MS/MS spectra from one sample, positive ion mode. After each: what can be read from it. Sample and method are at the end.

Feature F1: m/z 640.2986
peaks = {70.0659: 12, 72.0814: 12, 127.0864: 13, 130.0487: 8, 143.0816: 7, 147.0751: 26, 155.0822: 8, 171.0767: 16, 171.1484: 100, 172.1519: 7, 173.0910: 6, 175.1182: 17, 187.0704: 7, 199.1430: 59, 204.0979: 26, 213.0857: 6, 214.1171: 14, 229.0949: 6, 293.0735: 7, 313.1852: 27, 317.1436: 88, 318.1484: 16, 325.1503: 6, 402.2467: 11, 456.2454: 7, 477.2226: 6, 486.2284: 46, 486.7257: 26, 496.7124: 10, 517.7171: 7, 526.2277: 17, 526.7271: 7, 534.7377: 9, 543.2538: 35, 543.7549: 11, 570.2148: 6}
Low-mass fragments fit 147.0751 C5H11N2O3+, 72.0814 C4H10N+, 70.0659 C4H8N+. No formula scored well. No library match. RT 158 s.

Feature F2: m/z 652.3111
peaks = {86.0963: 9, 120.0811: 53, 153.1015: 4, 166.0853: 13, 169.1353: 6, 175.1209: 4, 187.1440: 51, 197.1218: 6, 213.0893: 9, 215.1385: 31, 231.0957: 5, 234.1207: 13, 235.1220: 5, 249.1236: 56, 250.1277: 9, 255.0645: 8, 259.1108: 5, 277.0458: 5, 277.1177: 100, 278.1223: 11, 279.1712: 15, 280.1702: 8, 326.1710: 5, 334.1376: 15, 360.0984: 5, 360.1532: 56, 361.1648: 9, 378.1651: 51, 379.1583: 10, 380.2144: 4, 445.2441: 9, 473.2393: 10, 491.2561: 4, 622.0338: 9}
Low-mass fragments fit 120.0811 C8H10N+, 86.0963 C5H12N+. Commonly read as 120.0811 (phenylalanine immonium), though other structures fit. No formula scored well. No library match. RT 238 s.

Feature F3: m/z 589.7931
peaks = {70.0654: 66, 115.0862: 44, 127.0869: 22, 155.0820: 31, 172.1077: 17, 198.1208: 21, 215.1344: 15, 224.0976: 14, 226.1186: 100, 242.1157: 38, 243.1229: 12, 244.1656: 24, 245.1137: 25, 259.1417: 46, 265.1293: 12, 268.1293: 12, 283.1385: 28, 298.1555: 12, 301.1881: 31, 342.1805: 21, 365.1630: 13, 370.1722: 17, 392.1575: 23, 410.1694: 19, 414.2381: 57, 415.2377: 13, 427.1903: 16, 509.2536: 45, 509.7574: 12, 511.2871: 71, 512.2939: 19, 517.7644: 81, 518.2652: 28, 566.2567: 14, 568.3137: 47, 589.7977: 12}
Low-mass fragments fit 115.0862 C5H11N2O+, 70.0654 C4H8N+. Commonly read as 70.0654 (proline immonium), though other structures fit. No formula scored well. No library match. RT 141 s.

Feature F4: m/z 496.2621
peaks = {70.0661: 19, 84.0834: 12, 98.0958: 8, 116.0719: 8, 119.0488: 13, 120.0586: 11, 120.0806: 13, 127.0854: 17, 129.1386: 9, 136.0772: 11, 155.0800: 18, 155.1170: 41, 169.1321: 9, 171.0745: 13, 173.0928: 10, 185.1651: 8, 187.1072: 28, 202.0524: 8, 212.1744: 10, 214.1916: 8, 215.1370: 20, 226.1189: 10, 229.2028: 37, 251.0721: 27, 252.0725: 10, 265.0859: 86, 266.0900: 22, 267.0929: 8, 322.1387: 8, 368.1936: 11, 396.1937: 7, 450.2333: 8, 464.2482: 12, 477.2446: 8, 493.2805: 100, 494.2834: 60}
Low-mass fragments fit 129.1386 C7H17N2+, 120.0806 C8H10N+, 98.0958 C6H12N+, 70.0661 C4H8N+. Commonly read as 70.0661 (proline immonium), though other structures fit. No formula scored well. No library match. RT 187 s.

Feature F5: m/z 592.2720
peaks = {86.0607: (8, "C4H8NO+"), 120.0807: (5, "C8H10N+"), 143.0804: (23, "C6H11N2O2+"), 144.0834: 3, 147.0749: 9, 171.0754: (53, "C7H11N2O3+"), 172.0793: 4, 177.1011: (12, "C10H13N2O+"), 188.1035: (12, "C7H14N3O3+"), 200.1032: (5, "C8H14N3O3+"), 201.1291: 3, 203.1176: 3, 214.1171: (13, "C9H16N3O3+"), 218.1133: 7, 242.1129: 100, 243.1147: 10, 257.1244: 3, 275.1354: (7, "C10H19N4O5+"), 285.1550: 16, 286.1559: 4, 299.1322: 2, 313.1503: 47, 314.1525: 7, 318.1424: 5, 342.1758: 3, 343.1843: 3, 370.1699: 6, 388.1821: (80, "C15H26N5O7+"), 389.1852: 14, 390.1856: 3, 418.2072: 8, 419.2085: 5, 446.2035: (8, "C21H28N5O6+"), 489.2451: (5, "C23H33N6O6+"), 490.2447: 3, 517.2397: (9, "C24H33N6O7+ (C2H5NO2 lost)")}
Ion C26H38N7O9+, likely [M+H]+ of C26H37N7O9; structure open. Estimated probability 0.80. RT 155 s.
Candidates for C26H37N7O9 [M+H]+, with the chance of each: CC(NC(=O)CNC(=O)C1CC(O)CN1C(=O)C(Cc1ccccc1)NC(=O)CN)C(=O)NC(C)C(=O)NCC(=O)O (in silico) 0.15; other 0.85

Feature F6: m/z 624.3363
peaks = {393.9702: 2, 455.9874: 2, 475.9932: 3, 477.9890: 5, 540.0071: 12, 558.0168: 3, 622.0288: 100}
Best ion formula, uncertain: C32H50NO11+. The call may need more than this one scan. Some main peaks are unassigned, so the spectrum may be mixed. RT 170 s.

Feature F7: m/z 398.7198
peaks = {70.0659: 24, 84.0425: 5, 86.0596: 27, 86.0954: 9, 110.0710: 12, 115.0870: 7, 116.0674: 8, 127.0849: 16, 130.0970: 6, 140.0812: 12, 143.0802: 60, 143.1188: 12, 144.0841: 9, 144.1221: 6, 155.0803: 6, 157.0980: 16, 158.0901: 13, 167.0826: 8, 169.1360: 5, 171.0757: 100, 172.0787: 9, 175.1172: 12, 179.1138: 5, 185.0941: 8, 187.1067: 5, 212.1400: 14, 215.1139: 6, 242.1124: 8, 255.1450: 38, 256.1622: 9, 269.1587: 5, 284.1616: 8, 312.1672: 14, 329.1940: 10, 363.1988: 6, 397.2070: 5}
Low-mass fragments fit 143.1188 C7H15N2O+, 115.0870 C5H11N2O+, 86.0954 C5H12N+, 86.0596 C4H8NO+, 70.0659 C4H8N+. Commonly read as 70.0659 (proline immonium), though other structures fit. No formula scored well. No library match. RT 150 s.

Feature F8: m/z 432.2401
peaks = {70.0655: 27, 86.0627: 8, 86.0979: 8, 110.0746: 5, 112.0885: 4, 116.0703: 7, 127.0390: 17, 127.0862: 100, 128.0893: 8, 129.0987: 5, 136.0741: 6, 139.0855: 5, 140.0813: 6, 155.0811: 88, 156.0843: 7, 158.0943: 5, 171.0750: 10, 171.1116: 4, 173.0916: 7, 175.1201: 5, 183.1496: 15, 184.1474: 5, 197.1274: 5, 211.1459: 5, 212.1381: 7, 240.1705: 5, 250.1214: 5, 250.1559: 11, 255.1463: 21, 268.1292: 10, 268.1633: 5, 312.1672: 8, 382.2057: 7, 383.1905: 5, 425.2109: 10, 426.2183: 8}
Low-mass fragments fit 116.0703 C5H10NO2+, 70.0655 C4H8N+. Commonly read as 70.0655 (proline immonium), though other structures fit. No formula scored well. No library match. RT 158 s.

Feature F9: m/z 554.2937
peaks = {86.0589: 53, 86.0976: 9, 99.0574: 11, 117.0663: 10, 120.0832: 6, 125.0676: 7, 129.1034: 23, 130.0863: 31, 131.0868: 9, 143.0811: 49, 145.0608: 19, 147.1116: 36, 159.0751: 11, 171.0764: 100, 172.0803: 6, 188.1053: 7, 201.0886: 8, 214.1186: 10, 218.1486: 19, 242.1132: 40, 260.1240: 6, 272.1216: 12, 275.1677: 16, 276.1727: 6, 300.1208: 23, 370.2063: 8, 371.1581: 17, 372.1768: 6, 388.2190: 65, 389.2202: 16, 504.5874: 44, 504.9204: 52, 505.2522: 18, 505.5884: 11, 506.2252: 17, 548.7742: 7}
Low-mass fragments fit 147.1116 C6H15N2O2+, 86.0589 C4H8NO+. No formula scored well. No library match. RT 145 s.

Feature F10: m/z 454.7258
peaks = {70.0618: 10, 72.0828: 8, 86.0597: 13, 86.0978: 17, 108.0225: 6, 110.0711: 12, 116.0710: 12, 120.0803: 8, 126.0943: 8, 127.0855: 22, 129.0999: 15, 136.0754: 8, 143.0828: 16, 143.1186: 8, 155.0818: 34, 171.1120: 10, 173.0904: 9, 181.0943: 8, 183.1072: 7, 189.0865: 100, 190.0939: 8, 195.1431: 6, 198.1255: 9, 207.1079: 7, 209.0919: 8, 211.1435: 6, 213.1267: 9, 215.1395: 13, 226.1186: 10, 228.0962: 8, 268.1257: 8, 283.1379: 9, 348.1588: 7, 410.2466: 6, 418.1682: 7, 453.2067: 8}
Low-mass fragments fit 143.1186 C7H15N2O+, 120.0803 C8H10N+, 116.0710 C5H10NO2+, 86.0597 C4H8NO+. No formula scored well. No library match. RT 166 s.

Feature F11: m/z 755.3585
peaks = {127.0913: 6, 133.0596: (6, "C4H9N2O3+"), 155.0811: (13, "C7H11N2O2+"), 171.0756: (21, "C7H11N2O3+"), 189.0908: (6, "C12H13O2+"), 211.1063: (7, "C10H15N2O3+"), 268.1272: 7, 269.1329: 8, 284.1576: 9, 286.1386: 9, 318.1306: 19, 381.1772: 6, 397.1802: 11, 410.2350: 10, 415.1819: 74, 416.1832: 21, 417.1951: 6, 430.1460: 6, 436.1800: 6, 438.2309: 9, 472.2031: 10, 585.2490: 100, 586.2532: 16, 587.2423: 7, 675.7954: 8, 755.3519: (28, "C32H51N8O13+ (precursor)")}
Best ion formula, uncertain: C32H51N8O13+. Estimated probability 0.68. RT 164 s.

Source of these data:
Organism or sample type: Acinonyx jubatus
Instrument: maXis
Preparation in this study: Fecal samples dried, extracted with cold 50% methanol, homogenized and centrifuged. UHPLC with a Kinetex C18 column, water/acetonitrile with 0.1% formic acid gradient, Bruker maXis Q-TOF, positive mode data-dependent MS/MS.
Extract: 50% methanol
Treatment: diet transition phase 3
Material: feces
Method: C18 UHPLC, maXis Q-TOF, positive mode
Dataset: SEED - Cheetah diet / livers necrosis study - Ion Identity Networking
